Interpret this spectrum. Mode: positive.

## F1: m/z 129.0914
Strong (25 to 60%) at m/z 51.0044.
Very strong (over 60%) at m/z 69.0701 [C5H9+ loss of C2H4O2] 83.0854 [C6H11+ loss of CH2O2].
-> C7H13O2+; most likely C7H12O2 as [M+H]+. No structure assigned. The spectrum may be mixed. Retention time: 14.5 min. CE 40.
Structure candidates for C7H12O2 [M+H]+, most likely first: Methyl (Z)-3-hexenoate, CCC=CCC(=O)OC: 37% | 5-propyloxolan-2-one, CCCC1CCC(=O)O1: 13% | 2-methoxy-1-(1-methylcyclopropyl)ethanone, COCC(=O)C1(C)CC1: 4% | something else: 46%

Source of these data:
Instrument: Thermo Q Exactive HF-X Orbitrap
Method: positive ion data-dependent MS/MS
Run type: pooled QC
Run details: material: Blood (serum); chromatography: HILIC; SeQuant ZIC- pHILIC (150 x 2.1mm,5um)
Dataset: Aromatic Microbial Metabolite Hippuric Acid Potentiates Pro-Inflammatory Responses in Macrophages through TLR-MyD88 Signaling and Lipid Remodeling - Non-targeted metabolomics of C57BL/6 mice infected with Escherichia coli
